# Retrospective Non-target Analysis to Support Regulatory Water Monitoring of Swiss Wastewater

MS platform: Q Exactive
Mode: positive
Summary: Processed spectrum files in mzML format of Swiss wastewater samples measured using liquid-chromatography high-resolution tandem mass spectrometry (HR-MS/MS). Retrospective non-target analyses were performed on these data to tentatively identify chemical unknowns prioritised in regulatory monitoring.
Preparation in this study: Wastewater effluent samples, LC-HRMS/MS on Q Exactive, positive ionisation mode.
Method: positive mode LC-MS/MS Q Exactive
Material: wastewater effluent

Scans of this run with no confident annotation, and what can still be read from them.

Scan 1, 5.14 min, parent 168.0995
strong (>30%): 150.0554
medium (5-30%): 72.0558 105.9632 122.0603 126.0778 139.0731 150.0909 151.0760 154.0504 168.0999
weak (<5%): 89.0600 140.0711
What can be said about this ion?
Ion formula probably C5H10N7+. This spectrum alone may not be enough to confirm it. Some main peaks are unassigned, so the spectrum may be mixed.

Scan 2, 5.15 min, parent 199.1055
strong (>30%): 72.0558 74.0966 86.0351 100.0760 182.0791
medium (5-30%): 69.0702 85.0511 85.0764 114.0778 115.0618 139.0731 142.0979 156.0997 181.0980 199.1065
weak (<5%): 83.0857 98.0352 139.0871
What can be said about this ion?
Precursor loses NH3 to 182.0791, HNCO to 156.0997. By mass alone: 142.0979 C6H12N3O+, 100.0760 C5H10NO+, 74.0966 C4H12N+.

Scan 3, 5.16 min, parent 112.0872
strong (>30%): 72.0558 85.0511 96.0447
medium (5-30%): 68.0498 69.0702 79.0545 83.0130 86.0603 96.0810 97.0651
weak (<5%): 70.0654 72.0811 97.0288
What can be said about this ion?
Ion formula probably C5H10N3+. This spectrum alone may not be enough to confirm it. Some main peaks are unassigned, so the spectrum may be mixed.

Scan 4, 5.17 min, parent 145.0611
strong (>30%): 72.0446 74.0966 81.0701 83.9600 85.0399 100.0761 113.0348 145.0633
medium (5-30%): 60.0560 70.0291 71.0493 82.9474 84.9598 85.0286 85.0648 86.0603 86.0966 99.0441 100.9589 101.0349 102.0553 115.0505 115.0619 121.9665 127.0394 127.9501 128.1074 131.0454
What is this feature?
Precursor loses CH4O to 113.0348, HNCO to 102.0553, C2H4O2 to 85.0399, C2H5NO2 to 70.0291. C5H9N2O3+; most likely C5H8N2O3 as [M+H]+. No structure assigned.

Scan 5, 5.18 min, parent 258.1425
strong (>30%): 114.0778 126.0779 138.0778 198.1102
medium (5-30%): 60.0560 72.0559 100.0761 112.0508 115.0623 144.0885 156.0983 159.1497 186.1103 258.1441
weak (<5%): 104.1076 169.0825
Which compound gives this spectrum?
Ion formula probably C7H16N9O2+. Confidence 0.54.

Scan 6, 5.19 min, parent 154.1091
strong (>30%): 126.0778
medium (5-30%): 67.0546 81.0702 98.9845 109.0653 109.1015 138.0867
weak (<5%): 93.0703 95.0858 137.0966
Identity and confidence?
C6H12N5+; most likely C6H11N5 as [M+H]+. No structure assigned. Confidence 0.73.

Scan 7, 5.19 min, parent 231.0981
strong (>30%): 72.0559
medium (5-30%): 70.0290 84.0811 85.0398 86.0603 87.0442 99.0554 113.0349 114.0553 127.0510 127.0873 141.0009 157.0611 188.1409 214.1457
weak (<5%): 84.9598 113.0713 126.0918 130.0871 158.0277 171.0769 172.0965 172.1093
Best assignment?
Precursor loses C5H8O4 to 99.0554. The ion is C9H15N2O5+. A better scan would help confirm this.

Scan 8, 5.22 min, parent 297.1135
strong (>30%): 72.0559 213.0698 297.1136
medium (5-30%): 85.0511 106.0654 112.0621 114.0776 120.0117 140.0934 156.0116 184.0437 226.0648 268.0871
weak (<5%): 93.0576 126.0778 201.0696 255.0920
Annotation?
C11H17N6O2S+; most likely C11H16N6O2S as [M+H]+. No structure assigned. Confidence 0.88.
Ranked candidates for C11H16N6O2S [M+H]+: NC1=NCN(CCS(=O)(=O)Nc2ccccc2)C(N)=N1 (in silico): 11%; none of these: 89%

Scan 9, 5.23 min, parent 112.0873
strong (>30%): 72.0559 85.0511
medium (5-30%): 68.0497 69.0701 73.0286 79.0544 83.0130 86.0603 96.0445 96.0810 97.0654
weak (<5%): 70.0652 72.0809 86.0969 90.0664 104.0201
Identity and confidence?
Ion formula probably C5H10N3+. This spectrum alone may not be enough to confirm it. Some main peaks are unassigned, so the spectrum may be mixed.

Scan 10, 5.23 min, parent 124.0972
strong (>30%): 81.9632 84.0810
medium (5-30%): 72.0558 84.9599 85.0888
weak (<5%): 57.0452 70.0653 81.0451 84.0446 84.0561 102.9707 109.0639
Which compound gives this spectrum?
No annotation.

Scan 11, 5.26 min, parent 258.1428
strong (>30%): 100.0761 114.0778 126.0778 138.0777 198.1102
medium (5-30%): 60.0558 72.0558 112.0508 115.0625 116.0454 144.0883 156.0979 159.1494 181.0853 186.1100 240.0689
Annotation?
Ion formula probably C7H16N9O2+. Confidence 0.54.

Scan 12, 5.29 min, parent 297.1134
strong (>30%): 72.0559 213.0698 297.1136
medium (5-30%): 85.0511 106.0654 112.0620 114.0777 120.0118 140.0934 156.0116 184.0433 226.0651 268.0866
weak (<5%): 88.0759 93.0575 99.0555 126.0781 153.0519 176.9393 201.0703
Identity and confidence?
C11H17N6O2S+; most likely C11H16N6O2S as [M+H]+. No structure assigned. Confidence 0.88.
Ranked candidates for C11H16N6O2S [M+H]+: NC1=NCN(CCS(=O)(=O)Nc2ccccc2)C(N)=N1 (in silico): 11%; none of these: 89%

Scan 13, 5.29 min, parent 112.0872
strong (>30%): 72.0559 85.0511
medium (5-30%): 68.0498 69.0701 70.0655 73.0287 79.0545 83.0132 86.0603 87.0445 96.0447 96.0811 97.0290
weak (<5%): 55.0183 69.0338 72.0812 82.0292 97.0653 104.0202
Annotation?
Ion formula probably C5H10N3+. This spectrum alone may not be enough to confirm it.

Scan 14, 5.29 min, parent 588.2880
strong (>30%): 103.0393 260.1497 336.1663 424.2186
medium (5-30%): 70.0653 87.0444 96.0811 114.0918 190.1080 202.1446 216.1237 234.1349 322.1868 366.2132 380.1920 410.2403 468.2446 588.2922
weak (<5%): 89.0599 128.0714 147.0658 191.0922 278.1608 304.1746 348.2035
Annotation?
Formula candidates: C24H46NO15+ (score 0.76, explains 100%). Under C24H46NO15+: peaks explained: 424.2186 C18H34NO10+, 260.1497 C12H22NO5+, 103.0393 C4H7O3+.

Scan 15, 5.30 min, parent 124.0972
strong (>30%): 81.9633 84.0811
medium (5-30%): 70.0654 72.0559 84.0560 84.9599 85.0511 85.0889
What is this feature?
No confident match or formula.

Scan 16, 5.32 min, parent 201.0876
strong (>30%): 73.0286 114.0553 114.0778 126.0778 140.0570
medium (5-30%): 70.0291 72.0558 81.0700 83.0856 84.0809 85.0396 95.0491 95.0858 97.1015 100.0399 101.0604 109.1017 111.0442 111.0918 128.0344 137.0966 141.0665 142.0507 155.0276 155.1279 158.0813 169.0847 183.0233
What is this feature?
The ion is C8H13N2O4+. A better scan would help confirm this.

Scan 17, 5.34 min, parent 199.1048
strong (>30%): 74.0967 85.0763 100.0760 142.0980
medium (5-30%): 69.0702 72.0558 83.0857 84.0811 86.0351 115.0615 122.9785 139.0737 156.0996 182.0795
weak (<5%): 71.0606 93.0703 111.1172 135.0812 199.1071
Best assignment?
By mass alone: 100.0760 C5H10NO+, 85.0763 C4H9N2+, 74.0967 C4H12N+.

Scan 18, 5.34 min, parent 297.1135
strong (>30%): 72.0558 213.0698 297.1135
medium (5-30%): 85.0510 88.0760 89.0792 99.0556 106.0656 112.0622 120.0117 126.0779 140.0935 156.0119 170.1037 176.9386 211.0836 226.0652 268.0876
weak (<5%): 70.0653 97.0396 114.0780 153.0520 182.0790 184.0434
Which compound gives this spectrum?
C11H17N6O2S+; most likely C11H16N6O2S as [M+H]+. No structure assigned. Confidence 0.86.
Ranked candidates for C11H16N6O2S [M+H]+: NC1=NCN(CCS(=O)(=O)Nc2ccccc2)C(N)=N1 (in silico): 11%; none of these: 89%

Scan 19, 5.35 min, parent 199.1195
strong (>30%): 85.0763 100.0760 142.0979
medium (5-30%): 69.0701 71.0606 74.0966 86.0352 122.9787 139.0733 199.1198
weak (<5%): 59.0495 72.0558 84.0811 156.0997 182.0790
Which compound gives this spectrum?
Fragment formulas: 142.0979 C6H12N3O+, 100.0760 C5H10NO+, 85.0763 C4H9N2+, 74.0966 C4H12N+. Likely Mebicar, CN1C(=O)N(C)C2C1N(C)C(=O)N2C or a close isomer (C8H14N4O2, [M+H]+). Likely class: Azolidines. Confidence 0.70.
Ranked candidates for C8H14N4O2 [M+H]+: Mebicar, CN1C(=O)N(C)C2C1N(C)C(=O)N2C: 34%; none of these: 66%
